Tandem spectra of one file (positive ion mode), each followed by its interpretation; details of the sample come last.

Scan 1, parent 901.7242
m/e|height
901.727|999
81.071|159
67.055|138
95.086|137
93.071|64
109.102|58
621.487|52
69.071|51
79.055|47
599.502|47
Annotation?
Best ion formula, uncertain: C57H98NaO6+. tR 16.0 min.
Assigned peaks: m/z 901.727 C57H98NaO6+ precursor; m/z 109.102 C8H13+; m/z 95.086 C7H11+; m/z 93.071 C7H9+; m/z 81.071 C6H9+; m/z 79.055 C6H7+; m/z 69.071 C5H9+; m/z 67.055 C5H7+

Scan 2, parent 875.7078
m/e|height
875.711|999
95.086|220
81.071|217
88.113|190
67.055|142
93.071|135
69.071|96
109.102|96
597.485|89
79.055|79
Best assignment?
Best ion formula, uncertain: C55H96NaO6+. tR 16.0 min.
Assigned peaks: m/z 875.711 C55H96NaO6+ precursor; m/z 597.485 C37H66NaO4+; m/z 109.102 C8H13+; m/z 95.086 C7H11+; m/z 93.071 C7H9+; m/z 81.071 C6H9+; m/z 79.055 C6H7+; m/z 69.071 C5H9+; m/z 67.055 C5H7+

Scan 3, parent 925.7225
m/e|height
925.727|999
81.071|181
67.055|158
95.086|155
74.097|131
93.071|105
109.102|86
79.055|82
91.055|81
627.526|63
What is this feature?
Best ion formula, uncertain: C59H98NaO6+. tR 16.0 min.
Assigned peaks: m/z 925.727 C59H98NaO6+ precursor; m/z 109.102 C8H13+; m/z 95.086 C7H11+; m/z 93.071 C7H9+; m/z 91.055 C7H7+; m/z 81.071 C6H9+; m/z 79.055 C6H7+; m/z 67.055 C5H7+

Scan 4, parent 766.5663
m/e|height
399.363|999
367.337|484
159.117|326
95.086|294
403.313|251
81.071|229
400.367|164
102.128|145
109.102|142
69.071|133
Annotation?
By mass alone: 109.102 C8H13+, 102.128 C6H16N+, 95.086 C7H11+, 81.071 C6H9+, 69.071 C5H9+. tR 16.0 min.

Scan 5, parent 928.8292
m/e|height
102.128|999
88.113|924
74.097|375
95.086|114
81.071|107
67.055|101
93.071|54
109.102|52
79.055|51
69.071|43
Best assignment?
Best ion formula, uncertain: C59H110NO6+. Confidence 0.80. tR 16.0 min.
Assigned peaks: m/z 109.102 C8H13+; m/z 95.086 C7H11+; m/z 93.071 C7H9+; m/z 81.071 C6H9+; m/z 79.055 C6H7+; m/z 69.071 C5H9+; m/z 67.055 C5H7+

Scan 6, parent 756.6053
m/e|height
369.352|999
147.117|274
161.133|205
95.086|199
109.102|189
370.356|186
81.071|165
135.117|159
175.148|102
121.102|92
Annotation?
By mass alone: 135.117 C10H15+, 121.102 C9H13+, 109.102 C8H13+, 95.086 C7H11+, 81.071 C6H9+. tR 16.0 min.

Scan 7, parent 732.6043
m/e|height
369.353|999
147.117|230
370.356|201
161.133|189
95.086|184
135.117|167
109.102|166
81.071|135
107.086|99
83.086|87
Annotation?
By mass alone: 135.117 C10H15+, 109.102 C8H13+, 107.086 C8H11+, 95.086 C7H11+, 83.086 C6H11+, 81.071 C6H9+. tR 16.0 min.

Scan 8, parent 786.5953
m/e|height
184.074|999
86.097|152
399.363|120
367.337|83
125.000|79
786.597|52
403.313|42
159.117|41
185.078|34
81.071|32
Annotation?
Best ion formula, uncertain: C44H85NO8P+. A better scan would help confirm this. Confidence 0.57. tR 16.0 min.
Assigned peaks: m/z 786.597 C44H85NO8P+ precursor; m/z 399.363 C28H47O+; m/z 367.337 C27H43+; m/z 184.074 C5H15NO4P+; m/z 159.117 C12H15+; m/z 125.000 C2H6O4P+; m/z 86.097 C5H12N+

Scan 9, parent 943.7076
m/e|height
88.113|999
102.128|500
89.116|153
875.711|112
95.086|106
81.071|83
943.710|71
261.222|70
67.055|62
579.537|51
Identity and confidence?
Best ion formula, uncertain: C59H100KO6+. Another ion of the same compound would help confirm this. Some main peaks are unassigned, so the spectrum may be mixed. tR 16.0 min.

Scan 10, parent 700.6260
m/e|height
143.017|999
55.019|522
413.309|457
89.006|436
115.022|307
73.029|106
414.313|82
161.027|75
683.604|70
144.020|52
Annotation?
Best ion formula, uncertain: C42H86NO4S+. Confidence 0.58. tR 16.0 min.
Chance of each structure for C42H82O4S [M+NH4]+: CC(C)CCCCCCCCCCCCCCCOC(=O)CCSCCC(=O)OCCCCCCCCCCCCCCCC(C)C: 0.20; octadecyl 3-(3-octadecoxy-3-oxopropyl)sulfanylpropanoate, CCCCCCCCCCCCCCCCCCOC(=O)CCSCCC(=O)OCCCCCCCCCCCCCCCCCC: 0.11; CCCCCCCCC(CCCCCCCC)COC(=O)CCSCCC(=O)OCC(CCCCCCCC)CCCCCCCC: 0.07; none of these: 0.62
Assigned peaks: m/z 683.604 C42H83O4S+ loss of NH3; m/z 161.027 C6H9O3S+; m/z 143.017 C6H7O2S+; m/z 115.022 C5H7OS+; m/z 89.006 C3H5OS+; m/z 73.029 C3H5O2+; m/z 55.019 C3H3O+

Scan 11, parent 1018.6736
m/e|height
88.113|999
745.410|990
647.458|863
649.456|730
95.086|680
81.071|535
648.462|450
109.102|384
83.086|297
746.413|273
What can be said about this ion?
By mass alone: 109.102 C8H13+, 95.086 C7H11+, 88.113 C5H14N+, 83.086 C6H11+, 81.071 C6H9+. tR 16.0 min.

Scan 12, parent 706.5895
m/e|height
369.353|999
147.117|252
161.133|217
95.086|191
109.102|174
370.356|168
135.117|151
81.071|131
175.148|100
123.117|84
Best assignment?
By mass alone: 135.117 C10H15+, 123.117 C9H15+, 109.102 C8H13+, 95.086 C7H11+, 81.071 C6H9+. tR 16.1 min.

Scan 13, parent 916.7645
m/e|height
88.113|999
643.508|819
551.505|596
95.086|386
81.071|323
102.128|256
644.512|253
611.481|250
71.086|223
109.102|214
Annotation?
By mass alone: 109.102 C8H13+, 102.128 C6H16N+, 95.086 C7H11+, 88.113 C5H14N+, 81.071 C6H9+, 71.086 C5H11+. tR 16.1 min.

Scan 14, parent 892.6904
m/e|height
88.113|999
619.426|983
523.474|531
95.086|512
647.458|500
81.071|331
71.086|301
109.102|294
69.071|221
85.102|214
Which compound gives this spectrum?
By mass alone: 109.102 C8H13+, 95.086 C7H11+, 88.113 C5H14N+, 85.102 C6H13+, 81.071 C6H9+, 71.086 C5H11+, 69.071 C5H9+. tR 16.1 min.

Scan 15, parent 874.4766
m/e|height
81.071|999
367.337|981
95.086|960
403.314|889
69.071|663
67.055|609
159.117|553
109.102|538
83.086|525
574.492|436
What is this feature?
By mass alone: 109.102 C8H13+, 95.086 C7H11+, 83.086 C6H11+, 81.071 C6H9+, 69.071 C5H9+, 67.055 C5H7+. tR 16.1 min.

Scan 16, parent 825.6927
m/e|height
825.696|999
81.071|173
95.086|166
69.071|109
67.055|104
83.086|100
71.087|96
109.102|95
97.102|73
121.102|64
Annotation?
By mass alone: 121.102 C9H13+, 109.102 C8H13+, 97.102 C7H13+, 95.086 C7H11+, 83.086 C6H11+, 81.071 C6H9+, 71.087 C5H11+, 69.071 C5H9+, 67.055 C5H7+. tR 16.1 min.

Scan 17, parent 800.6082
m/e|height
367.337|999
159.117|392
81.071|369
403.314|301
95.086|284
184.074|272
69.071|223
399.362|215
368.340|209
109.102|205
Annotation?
By mass alone: 109.102 C8H13+, 95.086 C7H11+, 81.071 C6H9+, 69.071 C5H9+. tR 16.1 min.

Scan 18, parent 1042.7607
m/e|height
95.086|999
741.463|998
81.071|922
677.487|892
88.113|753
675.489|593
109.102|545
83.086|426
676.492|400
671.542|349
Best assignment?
By mass alone: 109.102 C8H13+, 95.086 C7H11+, 88.113 C5H14N+, 83.086 C6H11+, 81.071 C6H9+. tR 16.1 min.

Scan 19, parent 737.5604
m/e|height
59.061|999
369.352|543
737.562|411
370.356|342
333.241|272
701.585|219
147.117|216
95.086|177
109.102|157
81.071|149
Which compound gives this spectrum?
Precursor loses HCl to 701.585. By mass alone: 109.102 C8H13+, 95.086 C7H11+, 81.071 C6H9+, 59.061 C2H7N2+. tR 16.1 min.

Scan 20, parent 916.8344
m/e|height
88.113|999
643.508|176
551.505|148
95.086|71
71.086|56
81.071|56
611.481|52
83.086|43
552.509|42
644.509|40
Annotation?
By mass alone: 95.086 C7H11+, 88.113 C5H14N+, 81.071 C6H9+, 71.086 C5H11+. tR 16.2 min.

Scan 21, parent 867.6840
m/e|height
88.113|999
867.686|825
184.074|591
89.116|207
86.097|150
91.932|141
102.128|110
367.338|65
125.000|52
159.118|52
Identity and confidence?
By mass alone: 159.118 C12H15+, 102.128 C6H16N+, 88.113 C5H14N+, 86.097 C5H12N+. tR 16.2 min.

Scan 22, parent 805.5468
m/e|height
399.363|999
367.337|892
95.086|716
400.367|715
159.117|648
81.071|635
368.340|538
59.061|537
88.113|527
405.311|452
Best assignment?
By mass alone: 95.086 C7H11+, 88.113 C5H14N+, 81.071 C6H9+, 59.061 C2H7N2+. tR 16.2 min.

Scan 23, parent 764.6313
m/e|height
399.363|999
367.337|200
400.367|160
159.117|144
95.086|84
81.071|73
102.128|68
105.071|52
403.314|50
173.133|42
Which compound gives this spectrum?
By mass alone: 105.071 C8H9+, 102.128 C6H16N+, 95.086 C7H11+, 81.071 C6H9+. tR 16.2 min.

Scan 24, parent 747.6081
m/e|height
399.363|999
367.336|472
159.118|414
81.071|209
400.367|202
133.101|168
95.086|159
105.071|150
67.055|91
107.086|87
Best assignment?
By mass alone: 159.118 C12H15+, 107.086 C8H11+, 105.071 C8H9+, 95.086 C7H11+, 81.071 C6H9+, 67.055 C5H7+. Ranked ion formulas (unconfirmed): C41H83N2O9+ (score 0.18, explains 100%). tR 16.2 min.

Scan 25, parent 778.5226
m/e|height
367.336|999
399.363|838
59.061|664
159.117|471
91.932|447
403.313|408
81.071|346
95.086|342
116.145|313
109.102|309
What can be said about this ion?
By mass alone: 159.117 C12H15+, 116.145 C7H18N+, 109.102 C8H13+, 95.086 C7H11+, 81.071 C6H9+, 59.061 C2H7N2+. tR 16.2 min.

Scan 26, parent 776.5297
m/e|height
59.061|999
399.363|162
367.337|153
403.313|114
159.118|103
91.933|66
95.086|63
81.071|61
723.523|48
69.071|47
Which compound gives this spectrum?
By mass alone: 159.118 C12H15+, 95.086 C7H11+, 81.071 C6H9+, 59.061 C2H7N2+. tR 16.2 min.

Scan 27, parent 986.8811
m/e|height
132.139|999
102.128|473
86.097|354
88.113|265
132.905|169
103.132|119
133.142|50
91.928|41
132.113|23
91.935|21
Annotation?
By mass alone: 132.139 C7H18NO+, 102.128 C6H16N+, 88.113 C5H14N+, 86.097 C5H12N+. tR 16.2 min.

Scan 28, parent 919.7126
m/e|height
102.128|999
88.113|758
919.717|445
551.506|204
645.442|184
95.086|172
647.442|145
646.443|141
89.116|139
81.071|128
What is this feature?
Ion formula C57H100KO6+; adduct and structure open. Another ion of the same compound would help confirm this. Some main peaks are unassigned, so the spectrum may be mixed. tR 16.3 min.

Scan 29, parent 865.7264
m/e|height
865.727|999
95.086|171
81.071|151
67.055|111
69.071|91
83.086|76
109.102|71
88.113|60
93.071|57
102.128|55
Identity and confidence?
Likely formula C54H98O6 ([M+Na]+, ion C54H98NaO6+). Class: Glycerolipids. Confidence 0.92. tR 16.3 min.
Assigned peaks: m/z 865.727 C54H98NaO6+ precursor; m/z 109.102 C8H13+; m/z 95.086 C7H11+; m/z 93.071 C7H9+; m/z 83.086 C6H11+; m/z 81.071 C6H9+; m/z 69.071 C5H9+; m/z 67.055 C5H7+

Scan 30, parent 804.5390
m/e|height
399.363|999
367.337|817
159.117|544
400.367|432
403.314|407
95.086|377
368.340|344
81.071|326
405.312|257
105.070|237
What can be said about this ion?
By mass alone: 105.070 C8H9+, 95.086 C7H11+, 81.071 C6H9+. tR 16.3 min.

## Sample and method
Sample origin: Homo sapiens
MS platform: Q-Exactive
Preparation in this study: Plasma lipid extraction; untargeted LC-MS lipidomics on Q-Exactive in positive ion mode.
Method: positive mode LC-MS, Q-Exactive
Clinical group: early-stage lung cancer
Material: plasma
Data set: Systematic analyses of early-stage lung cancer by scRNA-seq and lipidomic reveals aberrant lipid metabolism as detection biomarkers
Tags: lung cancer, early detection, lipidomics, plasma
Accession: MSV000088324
